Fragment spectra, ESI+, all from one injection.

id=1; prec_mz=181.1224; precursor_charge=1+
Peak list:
56.965 / 100%
163.112 / 42% C11H15O+
135.117 / 34% C10H15+
97.991 / 33%
95.086 / 32% C7H11+
93.070 / 32% C7H9+
121.101 / 32%
116.002 / 26%
107.086 / 25% C8H11+
85.029 / 24% C4H5O2+
181.122 / 24% C11H17O2+ precursor
123.080 / 19%
79.055 / 19% C6H7+
171.065 / 18%
$$$$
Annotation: Ion formula C11H17O2+; adduct and structure open. (p = 1.00). RT 3.4 min.

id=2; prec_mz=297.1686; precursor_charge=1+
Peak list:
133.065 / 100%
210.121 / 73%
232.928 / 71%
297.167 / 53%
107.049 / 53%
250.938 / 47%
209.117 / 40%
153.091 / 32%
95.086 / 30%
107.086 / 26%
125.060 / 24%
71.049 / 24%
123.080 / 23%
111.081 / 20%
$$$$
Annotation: By mass alone: 125.060 C7H9O2+, 111.081 C7H11O+, 107.086 C8H11+, 107.049 C7H7O+, 95.086 C7H11+, 71.049 C4H7O+. RT 3.4 min.

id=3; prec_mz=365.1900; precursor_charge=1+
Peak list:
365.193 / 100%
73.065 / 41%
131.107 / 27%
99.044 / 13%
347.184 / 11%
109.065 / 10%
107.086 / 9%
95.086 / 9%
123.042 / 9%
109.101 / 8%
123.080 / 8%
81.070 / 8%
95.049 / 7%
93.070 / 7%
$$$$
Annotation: By mass alone: 109.101 C8H13+, 107.086 C8H11+, 99.044 C5H7O2+, 95.086 C7H11+, 93.070 C7H9+, 81.070 C6H9+, 73.065 C4H9O+. RT 3.4 min.

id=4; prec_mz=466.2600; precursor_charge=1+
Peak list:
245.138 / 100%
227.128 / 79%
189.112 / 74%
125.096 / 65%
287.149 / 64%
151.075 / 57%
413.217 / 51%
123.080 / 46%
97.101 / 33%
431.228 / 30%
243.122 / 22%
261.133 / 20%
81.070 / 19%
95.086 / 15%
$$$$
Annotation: By mass alone: 97.101 C7H13+, 95.086 C7H11+, 81.070 C6H9+. RT 3.4 min.

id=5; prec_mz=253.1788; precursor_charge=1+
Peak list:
107.085 / 100% C8H11+
127.112 / 92% C8H15O+
247.085 / 82%
109.101 / 72% C8H13+
235.132 / 70%
155.107 / 67% C9H15O2+
95.085 / 67% C7H11+
81.070 / 62% C6H9+
167.107 / 62% C10H15O2+
119.086 / 59% C9H11+
71.050 / 58% C4H7O+
149.096 / 55% C10H13O+
235.168 / 52%
93.070 / 52% C7H9+
$$$$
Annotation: C15H25O3+; most likely C15H24O3 as [M+H]+. No structure assigned. (p = 0.78). RT 3.4 min.

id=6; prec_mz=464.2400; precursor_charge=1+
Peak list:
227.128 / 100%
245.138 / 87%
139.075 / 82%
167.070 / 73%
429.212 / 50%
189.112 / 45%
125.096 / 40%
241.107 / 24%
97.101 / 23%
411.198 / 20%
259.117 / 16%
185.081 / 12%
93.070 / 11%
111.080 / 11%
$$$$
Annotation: By mass alone: 97.101 C7H13+, 93.070 C7H9+. Formula candidates: C23H34N3O7+ (89% of fragment height). RT 3.4 min.

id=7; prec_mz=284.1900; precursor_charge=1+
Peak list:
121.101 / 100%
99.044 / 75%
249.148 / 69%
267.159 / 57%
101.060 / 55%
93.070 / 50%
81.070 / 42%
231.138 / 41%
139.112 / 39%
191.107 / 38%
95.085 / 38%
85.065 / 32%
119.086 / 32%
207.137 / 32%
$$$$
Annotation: By mass alone: 119.086 C9H11+, 95.085 C7H11+, 93.070 C7H9+, 81.070 C6H9+. RT 3.4 min.

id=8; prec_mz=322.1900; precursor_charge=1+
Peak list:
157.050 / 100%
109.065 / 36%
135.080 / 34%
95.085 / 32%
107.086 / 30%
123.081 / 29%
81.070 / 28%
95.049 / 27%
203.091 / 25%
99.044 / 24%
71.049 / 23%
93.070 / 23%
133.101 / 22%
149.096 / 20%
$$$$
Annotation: By mass alone: 149.096 C10H13O+, 109.065 C7H9O+, 107.086 C8H11+, 99.044 C5H7O2+, 95.085 C7H11+, 95.049 C6H7O+, 93.070 C7H9+, 81.070 C6H9+, 71.049 C4H7O+. RT 3.4 min.

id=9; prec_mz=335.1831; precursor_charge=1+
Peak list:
335.182 / 100% C17H28NaO5+ precursor
271.085 / 14%
247.169 / 11% C16H23O2+
289.096 / 8%
277.177 / 8% C15H26NaO3+
125.096 / 7%
277.143 / 7%
247.086 / 6%
95.086 / 6% C7H11+
123.080 / 6%
93.070 / 5% C7H9+
107.086 / 5% C8H11+
81.070 / 5% C6H9+
85.065 / 5% C5H9O+
$$$$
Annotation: C17H28NaO5+; most likely C17H28O5 as [M+Na]+. No structure assigned. Another ion of the same compound would help confirm this. (p = 0.86). RT 3.4 min.

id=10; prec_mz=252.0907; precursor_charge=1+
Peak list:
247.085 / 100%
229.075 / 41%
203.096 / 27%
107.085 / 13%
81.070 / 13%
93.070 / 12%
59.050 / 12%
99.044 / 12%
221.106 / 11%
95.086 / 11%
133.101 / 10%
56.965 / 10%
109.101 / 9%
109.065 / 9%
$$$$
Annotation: By mass alone: 109.101 C8H13+, 107.085 C8H11+, 95.086 C7H11+, 93.070 C7H9+, 81.070 C6H9+, 59.050 C3H7O+. RT 3.4 min.

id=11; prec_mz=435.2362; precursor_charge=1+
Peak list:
435.234 / 100% C22H36NaO7+ precursor
213.112 / 27% C11H17O4+
123.081 / 20%
399.201 / 15%
231.122 / 14% C11H19O5+
175.097 / 14% C8H15O4+
243.123 / 11% C12H19O5+
111.080 / 10% C7H11O+
83.086 / 9% C6H11+
81.070 / 9% C6H9+
151.075 / 8% C9H11O2+
157.086 / 8% C8H13O3+
95.086 / 8% C7H11+
141.091 / 8% C8H13O2+
$$$$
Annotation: Best ion formula, uncertain: C22H36NaO7+. A better scan would help confirm this. (p = 0.52). RT 3.4 min.

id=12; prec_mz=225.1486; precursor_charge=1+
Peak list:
207.138 / 100% C13H19O2+
149.096 / 79% C10H13O+
162.008 / 77%
99.044 / 76% C5H7O2+
107.086 / 69% C8H11+
121.101 / 58%
85.029 / 51% C4H5O2+
81.070 / 44% C6H9+
109.065 / 42% C7H9O+
139.112 / 42% C9H15O+
84.960 / 41%
95.086 / 40% C7H11+
71.050 / 39% C4H7O+
123.117 / 38% C9H15+
$$$$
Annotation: C13H21O3+; most likely C13H20O3 as [M+H]+. No structure assigned. (p = 0.86). RT 3.5 min.

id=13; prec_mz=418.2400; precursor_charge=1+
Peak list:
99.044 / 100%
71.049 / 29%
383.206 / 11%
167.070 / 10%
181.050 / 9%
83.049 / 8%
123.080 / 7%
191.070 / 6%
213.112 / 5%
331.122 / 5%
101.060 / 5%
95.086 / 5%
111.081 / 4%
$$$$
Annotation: By mass alone: 83.049 C5H7O+, 71.049 C4H7O+. RT 3.5 min.

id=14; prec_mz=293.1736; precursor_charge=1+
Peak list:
247.169 / 100% C16H23O2+
247.085 / 50%
229.159 / 36% C16H21O+
293.172 / 31% C17H25O4+ precursor
229.075 / 23%
157.050 / 16% C7H9O4+
201.164 / 14% C15H21+
95.086 / 12% C7H11+
123.080 / 11%
171.117 / 10% C13H15+
109.101 / 10% C8H13+
219.175 / 9% C15H23O+
173.096 / 8% C12H13O+
211.148 / 8% C16H19+
$$$$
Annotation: Best ion formula, uncertain: C17H25O4+. A better scan would help confirm this. (p = 0.75). RT 3.5 min.

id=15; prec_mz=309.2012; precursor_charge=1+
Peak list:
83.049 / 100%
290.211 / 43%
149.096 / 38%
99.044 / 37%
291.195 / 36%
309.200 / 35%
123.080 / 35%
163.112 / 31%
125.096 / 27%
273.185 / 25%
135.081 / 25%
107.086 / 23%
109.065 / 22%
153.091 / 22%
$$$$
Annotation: By mass alone: 163.112 C11H15O+, 135.081 C9H11O+, 109.065 C7H9O+, 107.086 C8H11+, 83.049 C5H7O+. RT 3.5 min.

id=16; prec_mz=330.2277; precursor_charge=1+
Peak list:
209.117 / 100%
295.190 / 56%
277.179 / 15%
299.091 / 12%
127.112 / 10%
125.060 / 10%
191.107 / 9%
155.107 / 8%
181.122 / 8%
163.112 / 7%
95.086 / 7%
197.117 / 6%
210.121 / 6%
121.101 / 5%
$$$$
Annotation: C17H32NO5+; most likely C17H28O5 as [M+NH4]+. No structure assigned. Much of the strong signal is not assigned to this ion. RT 3.5 min.

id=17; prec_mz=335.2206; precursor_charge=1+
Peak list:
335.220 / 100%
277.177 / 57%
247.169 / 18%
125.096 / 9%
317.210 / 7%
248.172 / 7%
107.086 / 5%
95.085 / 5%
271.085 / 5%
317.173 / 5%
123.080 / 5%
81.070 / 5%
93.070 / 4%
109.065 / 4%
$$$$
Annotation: Mass differences fit H2O to 317.210. By mass alone: 109.065 C7H9O+, 107.086 C8H11+, 95.085 C7H11+, 93.070 C7H9+, 81.070 C6H9+. RT 3.5 min.

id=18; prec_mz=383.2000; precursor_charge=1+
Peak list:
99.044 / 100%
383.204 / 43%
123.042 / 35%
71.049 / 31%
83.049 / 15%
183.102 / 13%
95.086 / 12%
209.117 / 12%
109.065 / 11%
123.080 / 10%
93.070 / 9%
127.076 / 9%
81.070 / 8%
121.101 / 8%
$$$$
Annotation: By mass alone: 127.076 C7H11O2+, 109.065 C7H9O+, 95.086 C7H11+, 93.070 C7H9+, 83.049 C5H7O+, 81.070 C6H9+, 71.049 C4H7O+. RT 3.5 min.

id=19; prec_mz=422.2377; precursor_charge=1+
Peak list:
227.128 / 100% C12H19O4+
245.138 / 95% C12H21O5+
213.112 / 94% C11H17O4+
387.202 / 74% C19H31O8+
217.107 / 69% C10H17O5+
231.123 / 64% C11H19O5+
143.070 / 47% C7H11O3+
189.112 / 46% C9H17O4+
175.097 / 45% C8H15O4+
125.096 / 43%
83.086 / 38% C6H11+
111.080 / 27% C7H11O+
97.101 / 25% C7H13+
199.096 / 21% C10H15O4+
$$$$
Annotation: Best ion formula, uncertain: C19H36NO9+. RT 3.5 min.

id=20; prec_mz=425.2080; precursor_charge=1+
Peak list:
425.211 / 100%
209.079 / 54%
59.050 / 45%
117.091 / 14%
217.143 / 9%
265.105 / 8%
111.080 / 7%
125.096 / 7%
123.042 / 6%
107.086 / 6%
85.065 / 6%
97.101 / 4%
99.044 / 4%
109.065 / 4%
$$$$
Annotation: By mass alone: 117.091 C6H13O2+, 109.065 C7H9O+, 107.086 C8H11+, 99.044 C5H7O2+, 97.101 C7H13+, 85.065 C5H9O+, 59.050 C3H7O+. RT 3.5 min.

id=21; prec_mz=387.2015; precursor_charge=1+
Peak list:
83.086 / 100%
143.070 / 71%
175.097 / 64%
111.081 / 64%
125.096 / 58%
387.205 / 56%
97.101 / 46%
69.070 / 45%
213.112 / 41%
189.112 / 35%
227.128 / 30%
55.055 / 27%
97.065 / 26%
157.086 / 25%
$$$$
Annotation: Formula candidates: C19H31O8+ (96% of fragment height). Assuming C19H31O8+: fragments: 227.128 C12H19O4+, 213.112 C11H17O4+, 189.112 C9H17O4+, 175.097 C8H15O4+, 157.086 C8H13O3+, 143.070 C7H11O3+, 111.081 C7H11O+, 97.101 C7H13+, 97.065 C6H9O+, 83.086 C6H11+, 69.070 C5H9+, 55.055 C4H7+. RT 3.5 min.

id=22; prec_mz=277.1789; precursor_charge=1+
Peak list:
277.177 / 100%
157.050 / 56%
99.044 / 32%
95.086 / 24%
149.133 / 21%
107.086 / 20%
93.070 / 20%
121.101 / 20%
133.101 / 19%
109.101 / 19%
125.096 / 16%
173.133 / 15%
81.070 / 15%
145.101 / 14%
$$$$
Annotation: By mass alone: 173.133 C13H17+, 149.133 C11H17+, 145.101 C11H13+, 109.101 C8H13+, 107.086 C8H11+, 95.086 C7H11+, 93.070 C7H9+, 81.070 C6H9+. RT 3.5 min.

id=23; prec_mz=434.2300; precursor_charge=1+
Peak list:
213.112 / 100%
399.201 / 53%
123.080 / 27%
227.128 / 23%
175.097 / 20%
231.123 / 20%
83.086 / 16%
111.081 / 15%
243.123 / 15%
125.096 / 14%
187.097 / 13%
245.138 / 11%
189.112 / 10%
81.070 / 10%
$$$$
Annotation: By mass alone: 83.086 C6H11+, 81.070 C6H9+. RT 3.5 min.

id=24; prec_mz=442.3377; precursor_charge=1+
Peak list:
59.050 / 100% C3H7O+
117.091 / 44% C6H13O2+
175.133 / 16% C9H19O3+
57.034 / 7% C3H5O+
233.175 / 5% C12H25O4+
$$$$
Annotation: [M+NH4]+ of C21H44O8, probably PPG (7), CC(O)COC(C)COC(C)COC(C)COC(C)COC(C)COC(C)CO. Class: Organooxygen compounds. (p = 0.86). RT 3.5 min.
Structure candidates for C21H44O8 [M+NH4]+, most likely first: PPG (7), CC(O)COC(C)COC(C)COC(C)COC(C)COC(C)COC(C)CO (0.86); CC(O)COCC(C)OCC(C)OCC(C)OCC(C)OCC(C)OCC(C)O (0.03); none of these (0.11)

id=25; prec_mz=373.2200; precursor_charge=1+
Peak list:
83.086 / 100% C6H11+
125.096 / 59%
97.101 / 50% C7H13+
111.080 / 47% C7H11O+
175.097 / 44% C8H15O4+
55.055 / 35% C4H7+
189.112 / 26% C9H17O4+
245.138 / 23% C12H21O5+
107.086 / 21% C8H11+
129.091 / 19% C7H13O2+
69.070 / 18% C5H9+
79.054 / 17% C6H7+
157.086 / 17% C8H13O3+
93.070 / 15% C7H9+
$$$$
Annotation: Best ion formula, uncertain: C19H33O7+. (p = 0.88). RT 3.5 min.

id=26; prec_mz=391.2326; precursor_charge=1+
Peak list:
83.086 / 100% C6H11+
149.023 / 77% C8H5O3+
373.223 / 76% C19H33O7+
175.097 / 76% C8H15O4+
125.096 / 68%
111.080 / 55% C7H11O+
245.138 / 52% C12H21O5+
97.101 / 51% C7H13+
231.123 / 44% C11H19O5+
189.112 / 43% C9H17O4+
217.143 / 40% C11H21O4+
213.112 / 34% C11H17O4+
203.128 / 33% C10H19O4+
55.055 / 30% C4H7+
$$$$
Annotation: Best ion formula, uncertain: C19H35O8+. RT 3.5 min.

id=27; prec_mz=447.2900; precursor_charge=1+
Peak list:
447.291 / 100% C21H44NaO8+ precursor
99.044 / 14% C5H7O2+
125.096 / 10%
59.050 / 8% C3H7O+
107.085 / 7% C8H11+
123.080 / 7%
71.050 / 6% C4H7O+
121.101 / 6%
101.060 / 6% C5H9O2+
83.049 / 6% C5H7O+
109.101 / 5% C8H13+
109.065 / 4% C7H9O+
85.065 / 4% C5H9O+
95.086 / 4% C7H11+
$$$$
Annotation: [M+Na]+ of C21H44O8; best candidate, uncertain: PPG (7), CC(O)COC(C)COC(C)COC(C)COC(C)COC(C)COC(C)CO. Another ion of the same compound would help confirm this. (p = 0.70). RT 3.5 min.

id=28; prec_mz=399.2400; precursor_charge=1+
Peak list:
399.237 / 100% C21H35O7+ precursor
99.044 / 27% C5H7O2+
71.050 / 11% C4H7O+
125.096 / 10%
183.101 / 9%
239.126 / 8%
97.101 / 7% C7H13+
137.060 / 6% C8H9O2+
227.127 / 5% C12H19O4+
107.086 / 5% C8H11+
123.080 / 5%
189.113 / 5% C9H17O4+
109.065 / 5% C7H9O+
81.070 / 4% C6H9+
$$$$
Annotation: Best ion formula, uncertain: C21H35O7+. (p = 0.74). RT 3.6 min.

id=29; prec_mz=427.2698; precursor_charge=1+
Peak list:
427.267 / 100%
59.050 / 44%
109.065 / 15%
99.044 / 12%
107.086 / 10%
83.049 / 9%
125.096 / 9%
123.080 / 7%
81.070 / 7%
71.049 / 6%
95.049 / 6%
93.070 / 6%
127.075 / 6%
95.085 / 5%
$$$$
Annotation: Formula candidates: C23H39O7+ (100% of fragment height); C24H35N4O3+ (100% of fragment height). Assuming C23H39O7+: assigned ions: 127.075 C7H11O2+, 109.065 C7H9O+, 107.086 C8H11+, 99.044 C5H7O2+, 95.085 C7H11+, 95.049 C6H7O+, 93.070 C7H9+, 83.049 C5H7O+, 81.070 C6H9+, 71.049 C4H7O+, 59.050 C3H7O+. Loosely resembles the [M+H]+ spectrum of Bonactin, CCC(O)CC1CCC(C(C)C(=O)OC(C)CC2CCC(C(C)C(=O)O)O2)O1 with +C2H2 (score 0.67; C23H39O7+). RT 3.6 min.

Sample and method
Sample origin: Homo sapiens
Mass spectrometer: Q Exactive
Preparation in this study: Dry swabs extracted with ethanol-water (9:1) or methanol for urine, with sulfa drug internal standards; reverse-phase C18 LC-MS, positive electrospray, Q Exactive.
This injection: extract: ethanol-water (9:1); material: vagina; method: C18 positive ESI, Q Exactive; clinical group: healthy
Data set: Amerindians UrbanizationGradient
